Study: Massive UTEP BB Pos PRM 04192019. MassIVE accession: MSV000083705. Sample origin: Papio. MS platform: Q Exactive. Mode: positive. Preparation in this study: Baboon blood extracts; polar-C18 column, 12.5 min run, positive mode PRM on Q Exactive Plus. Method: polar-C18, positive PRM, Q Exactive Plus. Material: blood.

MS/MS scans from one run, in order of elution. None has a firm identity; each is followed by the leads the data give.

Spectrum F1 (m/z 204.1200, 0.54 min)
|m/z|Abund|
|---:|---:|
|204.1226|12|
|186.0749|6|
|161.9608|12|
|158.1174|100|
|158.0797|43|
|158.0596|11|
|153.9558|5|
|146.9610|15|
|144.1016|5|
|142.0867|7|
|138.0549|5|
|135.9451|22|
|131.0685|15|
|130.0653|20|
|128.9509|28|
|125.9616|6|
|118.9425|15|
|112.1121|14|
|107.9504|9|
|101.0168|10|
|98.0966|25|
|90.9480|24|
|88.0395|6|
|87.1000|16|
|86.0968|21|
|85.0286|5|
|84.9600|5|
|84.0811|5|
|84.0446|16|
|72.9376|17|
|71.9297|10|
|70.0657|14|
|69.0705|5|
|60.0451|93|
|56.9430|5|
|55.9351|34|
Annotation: Reads as inorganic or metal-containing ion. This scan alone may not settle the call. Estimated probability 0.78.

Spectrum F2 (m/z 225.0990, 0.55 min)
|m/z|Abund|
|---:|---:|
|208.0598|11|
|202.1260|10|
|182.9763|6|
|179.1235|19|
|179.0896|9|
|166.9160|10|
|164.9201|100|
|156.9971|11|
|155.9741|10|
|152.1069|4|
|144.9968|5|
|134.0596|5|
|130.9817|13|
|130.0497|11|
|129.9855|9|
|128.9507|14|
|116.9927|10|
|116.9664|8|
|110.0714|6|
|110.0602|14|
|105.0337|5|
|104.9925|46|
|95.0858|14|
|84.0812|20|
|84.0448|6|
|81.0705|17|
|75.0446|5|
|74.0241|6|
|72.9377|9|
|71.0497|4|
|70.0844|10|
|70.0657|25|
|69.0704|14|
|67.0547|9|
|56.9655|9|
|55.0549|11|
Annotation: Reads as inorganic or metal-containing ion. This scan alone may not settle the call. Estimated probability 0.78.

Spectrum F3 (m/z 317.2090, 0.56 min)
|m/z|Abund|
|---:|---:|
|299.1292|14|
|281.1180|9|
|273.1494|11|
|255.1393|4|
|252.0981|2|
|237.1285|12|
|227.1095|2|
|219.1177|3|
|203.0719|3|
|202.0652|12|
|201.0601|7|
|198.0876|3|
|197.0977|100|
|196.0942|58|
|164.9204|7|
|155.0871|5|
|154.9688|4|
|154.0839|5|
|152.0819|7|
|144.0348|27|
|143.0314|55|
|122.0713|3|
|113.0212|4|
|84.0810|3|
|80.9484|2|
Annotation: Tentative composition C15H29N2O5+. This scan alone may not settle the call.

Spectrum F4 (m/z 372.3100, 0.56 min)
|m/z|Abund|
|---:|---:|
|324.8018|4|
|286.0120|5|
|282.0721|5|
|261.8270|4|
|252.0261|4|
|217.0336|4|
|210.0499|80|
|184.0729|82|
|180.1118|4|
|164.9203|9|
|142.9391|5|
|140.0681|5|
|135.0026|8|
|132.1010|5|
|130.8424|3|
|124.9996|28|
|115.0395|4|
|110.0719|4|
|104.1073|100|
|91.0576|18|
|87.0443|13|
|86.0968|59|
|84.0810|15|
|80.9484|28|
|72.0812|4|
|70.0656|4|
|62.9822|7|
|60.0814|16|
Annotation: Low-mass fragments fit 104.1073 C5H14NO+, 87.0443 C4H7O2+, 86.0968 C5H12N+, 84.0810 C5H10N+, 60.0814 C3H10N+. Often a marker: 104.1073 (choline); isomers are possible.

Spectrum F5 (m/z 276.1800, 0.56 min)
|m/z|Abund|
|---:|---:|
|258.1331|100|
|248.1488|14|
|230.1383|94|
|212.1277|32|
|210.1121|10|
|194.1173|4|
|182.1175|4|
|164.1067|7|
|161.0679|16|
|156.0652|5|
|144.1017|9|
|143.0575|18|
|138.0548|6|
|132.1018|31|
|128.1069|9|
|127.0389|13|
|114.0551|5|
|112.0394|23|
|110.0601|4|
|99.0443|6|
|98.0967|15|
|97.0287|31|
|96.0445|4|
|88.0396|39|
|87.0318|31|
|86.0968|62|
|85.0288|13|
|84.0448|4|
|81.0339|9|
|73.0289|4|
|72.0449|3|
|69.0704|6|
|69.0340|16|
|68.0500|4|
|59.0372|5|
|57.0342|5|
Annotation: Reads as inorganic or metal-containing ion. This scan alone may not settle the call. Estimated probability 0.78.

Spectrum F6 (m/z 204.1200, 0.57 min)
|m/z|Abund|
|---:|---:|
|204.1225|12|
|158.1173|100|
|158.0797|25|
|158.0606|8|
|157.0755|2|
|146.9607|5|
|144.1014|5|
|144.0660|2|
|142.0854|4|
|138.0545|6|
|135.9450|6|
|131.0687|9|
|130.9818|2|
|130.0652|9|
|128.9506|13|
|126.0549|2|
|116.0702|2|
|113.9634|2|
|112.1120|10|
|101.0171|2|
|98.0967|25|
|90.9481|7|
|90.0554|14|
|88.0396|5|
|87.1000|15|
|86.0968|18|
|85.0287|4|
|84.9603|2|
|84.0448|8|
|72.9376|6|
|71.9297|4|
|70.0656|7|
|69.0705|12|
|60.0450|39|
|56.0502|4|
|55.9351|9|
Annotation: Reads as inorganic or metal-containing ion. This scan alone may not settle the call. Estimated probability 0.78.

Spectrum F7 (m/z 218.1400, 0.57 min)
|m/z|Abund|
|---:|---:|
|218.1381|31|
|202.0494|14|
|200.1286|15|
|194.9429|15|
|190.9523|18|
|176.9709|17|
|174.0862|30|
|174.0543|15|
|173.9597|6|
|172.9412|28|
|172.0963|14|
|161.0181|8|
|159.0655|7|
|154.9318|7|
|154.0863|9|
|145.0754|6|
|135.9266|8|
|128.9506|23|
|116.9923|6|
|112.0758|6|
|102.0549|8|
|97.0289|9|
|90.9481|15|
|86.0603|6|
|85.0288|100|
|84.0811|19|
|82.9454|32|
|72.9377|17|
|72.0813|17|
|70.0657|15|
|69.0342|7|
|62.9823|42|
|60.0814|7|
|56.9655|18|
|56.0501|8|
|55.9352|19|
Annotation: Ion formula C10H20NO4+; adduct and structure open. This scan alone may not settle the call.

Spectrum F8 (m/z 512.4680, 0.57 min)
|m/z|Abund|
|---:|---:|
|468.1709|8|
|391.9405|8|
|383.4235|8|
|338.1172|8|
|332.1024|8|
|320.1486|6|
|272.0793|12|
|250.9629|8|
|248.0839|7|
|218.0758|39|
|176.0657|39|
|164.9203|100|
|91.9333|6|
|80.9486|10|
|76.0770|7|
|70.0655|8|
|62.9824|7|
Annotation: Low-mass fragments fit 76.0770 C3H10NO+, 70.0655 C4H8N+.
